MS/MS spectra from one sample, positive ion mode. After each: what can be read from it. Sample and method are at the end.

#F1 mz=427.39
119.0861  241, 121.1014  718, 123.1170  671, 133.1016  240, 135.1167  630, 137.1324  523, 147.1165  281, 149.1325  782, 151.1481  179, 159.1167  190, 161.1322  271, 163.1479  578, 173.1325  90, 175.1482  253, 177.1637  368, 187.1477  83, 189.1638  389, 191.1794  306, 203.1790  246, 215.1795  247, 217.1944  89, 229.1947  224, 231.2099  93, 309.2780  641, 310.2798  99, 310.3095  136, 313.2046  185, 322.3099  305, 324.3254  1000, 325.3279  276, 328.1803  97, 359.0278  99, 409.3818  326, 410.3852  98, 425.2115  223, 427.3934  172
Small ions: 173.1325 C13H17+, 149.1325 C11H17+, 133.1016 C10H13+, 123.1170 C9H15+, 121.1014 C9H13+, 119.0861 C9H11+. No confident formula. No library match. Eluted at 3436 s.

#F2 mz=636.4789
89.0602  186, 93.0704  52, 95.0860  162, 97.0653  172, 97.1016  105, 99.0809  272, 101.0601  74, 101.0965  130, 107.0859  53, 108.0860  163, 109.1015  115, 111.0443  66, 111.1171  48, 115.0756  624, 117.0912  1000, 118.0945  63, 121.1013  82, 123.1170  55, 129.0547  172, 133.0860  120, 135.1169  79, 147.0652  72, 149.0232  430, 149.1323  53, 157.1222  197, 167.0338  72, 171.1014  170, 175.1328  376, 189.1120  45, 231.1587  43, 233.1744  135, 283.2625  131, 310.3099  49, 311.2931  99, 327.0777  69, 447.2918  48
Small ions: 135.1169 C10H15+, 123.1170 C9H15+, 121.1013 C9H13+, 117.0912 C6H13O2+, 115.0756 C6H11O2+, 111.0443 C6H7O2+, 109.1015 C8H13+, 107.0859 C8H11+, 101.0965 C6H13O+, 101.0601 C5H9O2+, 99.0809 C6H11O+, 97.1016 C7H13+, 97.0653 C6H9O+, 95.0860 C7H11+, 93.0704 C7H9+, 89.0602 C4H9O2+. Commonly read as 89.0602 (polyethylene glycol unit), though other structures fit. No confident formula. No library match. Eluted at 3437 s.

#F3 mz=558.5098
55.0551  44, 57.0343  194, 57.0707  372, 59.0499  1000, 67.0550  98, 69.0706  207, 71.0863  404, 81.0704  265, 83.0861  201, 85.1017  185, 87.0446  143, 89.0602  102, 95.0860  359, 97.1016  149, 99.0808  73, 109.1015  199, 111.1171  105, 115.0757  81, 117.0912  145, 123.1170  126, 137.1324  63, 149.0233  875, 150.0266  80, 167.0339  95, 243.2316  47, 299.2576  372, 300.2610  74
Small ions: 123.1170 C9H15+, 117.0912 C6H13O2+, 115.0757 C6H11O2+, 111.1171 C8H15+, 109.1015 C8H13+, 99.0808 C6H11O+, 97.1016 C7H13+, 95.0860 C7H11+, 89.0602 C4H9O2+, 87.0446 C4H7O2+, 85.1017 C6H13+, 83.0861 C6H11+, 81.0704 C6H9+, 71.0863 C5H11+, 69.0706 C5H9+, 67.0550 C5H7+, 59.0499 C3H7O+, 57.0707 C4H9+, 57.0343 C3H5O+. No confident formula. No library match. Eluted at 3431 s.

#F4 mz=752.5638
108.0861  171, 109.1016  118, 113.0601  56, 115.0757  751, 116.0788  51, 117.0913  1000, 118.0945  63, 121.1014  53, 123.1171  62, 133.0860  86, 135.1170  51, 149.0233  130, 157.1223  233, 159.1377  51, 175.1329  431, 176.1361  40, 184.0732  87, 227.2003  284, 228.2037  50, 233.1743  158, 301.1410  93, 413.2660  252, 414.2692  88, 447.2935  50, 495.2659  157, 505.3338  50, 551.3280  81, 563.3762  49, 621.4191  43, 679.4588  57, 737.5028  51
Small ions: 135.1170 C10H15+, 123.1171 C9H15+, 121.1014 C9H13+, 117.0913 C6H13O2+, 115.0757 C6H11O2+, 113.0601 C6H9O2+, 109.1016 C8H13+. No confident formula. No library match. Eluted at 3435 s.

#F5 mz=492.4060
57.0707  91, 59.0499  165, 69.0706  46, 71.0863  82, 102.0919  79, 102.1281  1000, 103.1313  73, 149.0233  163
Small ions: 102.1281 C6H16N+, 102.0919 C5H12NO+, 71.0863 C5H11+, 59.0499 C3H7O+, 57.0707 C4H9+. No confident formula. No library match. Eluted at 3440 s.

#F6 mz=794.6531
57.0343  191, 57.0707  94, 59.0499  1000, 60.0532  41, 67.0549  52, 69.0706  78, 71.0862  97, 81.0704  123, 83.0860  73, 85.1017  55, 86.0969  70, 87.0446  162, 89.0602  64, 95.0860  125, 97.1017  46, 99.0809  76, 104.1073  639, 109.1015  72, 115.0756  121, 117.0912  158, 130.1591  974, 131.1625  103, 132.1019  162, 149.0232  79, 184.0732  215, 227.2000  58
Small ions: 130.1591 C8H20N+, 117.0912 C6H13O2+, 115.0756 C6H11O2+, 109.1015 C8H13+, 104.1073 C5H14NO+, 99.0809 C6H11O+, 95.0860 C7H11+, 89.0602 C4H9O2+, 87.0446 C4H7O2+, 86.0969 C5H12N+, 85.1017 C6H13+, 83.0860 C6H11+, 81.0704 C6H9+, 71.0862 C5H11+, 69.0706 C5H9+, 67.0549 C5H7+, 59.0499 C3H7O+, 57.0707 C4H9+, 57.0343 C3H5O+. Commonly read as 104.1073 (choline), though other structures fit. No confident formula. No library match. Eluted at 3440 s.

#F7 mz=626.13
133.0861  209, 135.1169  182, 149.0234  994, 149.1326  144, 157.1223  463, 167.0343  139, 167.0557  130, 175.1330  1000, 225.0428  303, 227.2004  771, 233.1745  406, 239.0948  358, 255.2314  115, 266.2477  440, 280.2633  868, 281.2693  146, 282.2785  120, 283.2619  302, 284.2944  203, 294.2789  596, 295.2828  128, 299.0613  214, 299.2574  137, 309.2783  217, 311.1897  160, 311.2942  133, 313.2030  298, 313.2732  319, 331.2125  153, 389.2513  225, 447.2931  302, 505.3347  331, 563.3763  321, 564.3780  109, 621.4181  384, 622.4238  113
Small ions: 149.1326 C11H17+, 135.1169 C10H15+, 133.0861 C6H13O3+. Commonly read as 133.0861 (polyethylene glycol unit), though other structures fit. No confident formula. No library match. Eluted at 3428 s.

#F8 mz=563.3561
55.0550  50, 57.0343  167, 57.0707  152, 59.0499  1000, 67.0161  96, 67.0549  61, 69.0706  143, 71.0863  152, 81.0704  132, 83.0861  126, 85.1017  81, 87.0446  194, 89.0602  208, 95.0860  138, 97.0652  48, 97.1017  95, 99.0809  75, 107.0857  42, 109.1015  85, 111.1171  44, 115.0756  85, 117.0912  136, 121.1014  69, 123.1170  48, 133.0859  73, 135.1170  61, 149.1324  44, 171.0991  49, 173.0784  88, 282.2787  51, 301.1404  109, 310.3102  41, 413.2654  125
Small ions: 135.1170 C10H15+, 121.1014 C9H13+, 117.0912 C6H13O2+, 115.0756 C6H11O2+, 109.1015 C8H13+, 99.0809 C6H11O+, 97.1017 C7H13+, 95.0860 C7H11+, 89.0602 C4H9O2+, 87.0446 C4H7O2+, 85.1017 C6H13+, 83.0861 C6H11+, 81.0704 C6H9+, 71.0863 C5H11+, 69.0706 C5H9+, 67.0549 C5H7+, 59.0499 C3H7O+, 57.0707 C4H9+, 57.0343 C3H5O+. Commonly read as 89.0602 (polyethylene glycol unit), though other structures fit. No confident formula. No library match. Eluted at 3434 s.

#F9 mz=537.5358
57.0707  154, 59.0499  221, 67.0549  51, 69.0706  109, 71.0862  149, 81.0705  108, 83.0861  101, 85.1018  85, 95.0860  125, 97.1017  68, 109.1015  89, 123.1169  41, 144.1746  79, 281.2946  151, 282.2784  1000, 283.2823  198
Small ions: 109.1015 C8H13+, 97.1017 C7H13+, 95.0860 C7H11+, 85.1018 C6H13+, 83.0861 C6H11+, 81.0705 C6H9+, 71.0862 C5H11+, 69.0706 C5H9+, 67.0549 C5H7+, 59.0499 C3H7O+, 57.0707 C4H9+. No confident formula. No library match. Eluted at 3435 s.

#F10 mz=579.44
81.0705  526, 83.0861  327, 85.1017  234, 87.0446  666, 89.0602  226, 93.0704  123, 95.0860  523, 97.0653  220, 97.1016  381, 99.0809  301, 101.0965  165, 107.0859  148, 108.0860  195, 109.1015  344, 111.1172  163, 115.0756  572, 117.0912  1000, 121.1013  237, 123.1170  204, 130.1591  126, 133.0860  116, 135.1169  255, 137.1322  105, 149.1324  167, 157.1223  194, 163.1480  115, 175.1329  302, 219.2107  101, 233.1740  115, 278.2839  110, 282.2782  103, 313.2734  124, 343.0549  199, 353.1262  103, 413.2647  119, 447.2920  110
Small ions: 135.1169 C10H15+, 130.1591 C8H20N+, 123.1170 C9H15+, 121.1013 C9H13+, 117.0912 C6H13O2+, 115.0756 C6H11O2+, 111.1172 C8H15+, 109.1015 C8H13+, 107.0859 C8H11+, 101.0965 C6H13O+, 99.0809 C6H11O+, 97.1016 C7H13+, 97.0653 C6H9O+, 95.0860 C7H11+, 93.0704 C7H9+, 89.0602 C4H9O2+, 87.0446 C4H7O2+, 85.1017 C6H13+, 83.0861 C6H11+, 81.0705 C6H9+. Commonly read as 89.0602 (polyethylene glycol unit), though other structures fit. No confident formula. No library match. Eluted at 3438 s.

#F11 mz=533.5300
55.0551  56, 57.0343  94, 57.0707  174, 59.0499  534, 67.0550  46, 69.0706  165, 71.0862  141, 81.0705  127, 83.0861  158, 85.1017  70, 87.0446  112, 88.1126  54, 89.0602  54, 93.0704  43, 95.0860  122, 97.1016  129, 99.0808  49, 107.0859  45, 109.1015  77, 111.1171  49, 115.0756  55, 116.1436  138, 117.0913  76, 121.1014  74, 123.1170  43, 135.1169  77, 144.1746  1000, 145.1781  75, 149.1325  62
Small ions: 149.1325 C11H17+, 144.1746 C9H22N+, 135.1169 C10H15+, 121.1014 C9H13+, 117.0913 C6H13O2+, 116.1436 C7H18N+, 115.0756 C6H11O2+, 109.1015 C8H13+, 97.1016 C7H13+, 95.0860 C7H11+, 89.0602 C4H9O2+, 88.1126 C5H14N+, 87.0446 C4H7O2+, 85.1017 C6H13+, 83.0861 C6H11+, 81.0705 C6H9+, 71.0862 C5H11+, 69.0706 C5H9+, 59.0499 C3H7O+, 57.0707 C4H9+, 57.0343 C3H5O+. No confident formula. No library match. Eluted at 3429 s.

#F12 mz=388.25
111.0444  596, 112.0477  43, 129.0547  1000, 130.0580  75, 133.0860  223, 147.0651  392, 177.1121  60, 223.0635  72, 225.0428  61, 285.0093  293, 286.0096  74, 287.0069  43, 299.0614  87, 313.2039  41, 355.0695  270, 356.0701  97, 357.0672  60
Small ions: 129.0547 C6H9O3+, 111.0444 C6H7O2+. No confident formula. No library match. Eluted at 3432 s.

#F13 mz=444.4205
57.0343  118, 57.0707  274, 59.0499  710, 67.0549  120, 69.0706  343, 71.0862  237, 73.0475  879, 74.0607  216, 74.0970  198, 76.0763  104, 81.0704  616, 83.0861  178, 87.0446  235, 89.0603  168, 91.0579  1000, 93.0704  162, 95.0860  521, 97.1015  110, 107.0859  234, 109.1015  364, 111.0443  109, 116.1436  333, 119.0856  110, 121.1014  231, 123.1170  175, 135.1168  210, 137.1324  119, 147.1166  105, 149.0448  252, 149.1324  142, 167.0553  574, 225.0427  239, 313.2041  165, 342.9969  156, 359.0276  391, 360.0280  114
Small ions: 137.1324 C10H17+, 135.1168 C10H15+, 123.1170 C9H15+, 121.1014 C9H13+, 119.0856 C9H11+, 116.1436 C7H18N+, 111.0443 C6H7O2+, 109.1015 C8H13+, 107.0859 C8H11+, 97.1015 C7H13+, 95.0860 C7H11+, 93.0704 C7H9+, 89.0603 C4H9O2+, 87.0446 C4H7O2+, 83.0861 C6H11+, 81.0704 C6H9+, 76.0763 C3H10NO+, 74.0970 C4H12N+, 74.0607 C3H8NO+, 71.0862 C5H11+, 69.0706 C5H9+, 67.0549 C5H7+, 59.0499 C3H7O+, 57.0707 C4H9+, 57.0343 C3H5O+. Commonly read as 89.0603 (polyethylene glycol unit), though other structures fit. No confident formula. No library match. Eluted at 3432 s.

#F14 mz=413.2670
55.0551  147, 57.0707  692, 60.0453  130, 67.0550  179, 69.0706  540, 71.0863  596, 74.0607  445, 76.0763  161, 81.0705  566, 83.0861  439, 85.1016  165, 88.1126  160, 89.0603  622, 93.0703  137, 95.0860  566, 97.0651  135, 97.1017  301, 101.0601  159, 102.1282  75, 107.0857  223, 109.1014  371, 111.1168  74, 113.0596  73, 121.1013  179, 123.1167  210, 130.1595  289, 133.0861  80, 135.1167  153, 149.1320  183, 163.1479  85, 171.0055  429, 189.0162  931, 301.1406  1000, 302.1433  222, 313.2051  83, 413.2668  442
Small ions: 135.1167 C10H15+, 133.0861 C6H13O3+, 130.1595 C8H20N+, 123.1167 C9H15+, 121.1013 C9H13+, 111.1168 C8H15+, 109.1014 C8H13+, 107.0857 C8H11+, 102.1282 C6H16N+, 101.0601 C5H9O2+, 97.1017 C7H13+, 97.0651 C6H9O+, 95.0860 C7H11+, 93.0703 C7H9+, 89.0603 C4H9O2+, 88.1126 C5H14N+, 85.1016 C6H13+, 83.0861 C6H11+, 81.0705 C6H9+, 76.0763 C3H10NO+, 74.0607 C3H8NO+, 71.0863 C5H11+, 69.0706 C5H9+, 67.0550 C5H7+. Commonly read as 89.0603 (polyethylene glycol unit), though other structures fit. No confident formula. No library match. Eluted at 3440 s.

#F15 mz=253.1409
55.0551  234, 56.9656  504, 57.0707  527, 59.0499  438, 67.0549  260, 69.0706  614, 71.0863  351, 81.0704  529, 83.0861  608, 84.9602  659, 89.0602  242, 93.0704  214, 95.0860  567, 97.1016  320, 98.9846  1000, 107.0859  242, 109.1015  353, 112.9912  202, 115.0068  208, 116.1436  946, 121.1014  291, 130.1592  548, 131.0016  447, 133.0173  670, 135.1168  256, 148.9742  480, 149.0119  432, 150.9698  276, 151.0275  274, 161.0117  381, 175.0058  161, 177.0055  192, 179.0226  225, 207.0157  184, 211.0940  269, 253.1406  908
Small ions: 116.1436 C7H18N+, 109.1015 C8H13+, 97.1016 C7H13+, 95.0860 C7H11+, 89.0602 C4H9O2+, 83.0861 C6H11+, 81.0704 C6H9+, 71.0863 C5H11+, 69.0706 C5H9+, 67.0549 C5H7+, 59.0499 C3H7O+, 57.0707 C4H9+. Commonly read as 89.0602 (polyethylene glycol unit), though other structures fit. No confident formula. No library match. Eluted at 3437 s.

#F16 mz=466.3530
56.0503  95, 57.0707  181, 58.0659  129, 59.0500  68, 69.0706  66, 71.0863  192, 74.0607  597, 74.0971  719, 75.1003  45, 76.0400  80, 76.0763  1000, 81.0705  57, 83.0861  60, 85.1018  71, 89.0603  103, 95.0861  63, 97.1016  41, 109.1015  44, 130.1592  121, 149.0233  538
Small ions: 130.1592 C8H20N+, 95.0861 C7H11+, 89.0603 C4H9O2+, 85.1018 C6H13+, 83.0861 C6H11+, 81.0705 C6H9+, 76.0763 C3H10NO+, 76.0400 C2H6NO2+, 74.0971 C4H12N+, 74.0607 C3H8NO+, 71.0863 C5H11+, 69.0706 C5H9+, 59.0500 C3H7O+, 58.0659 C3H8N+, 57.0707 C4H9+, 56.0503 C3H6N+. No confident formula. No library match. Eluted at 3441 s.

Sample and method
Source: Theonella swinhoei
Acquired on: Q Exactive
Preparation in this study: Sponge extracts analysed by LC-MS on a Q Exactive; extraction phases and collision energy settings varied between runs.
Study: Theonella swinhoei (white chemotype)
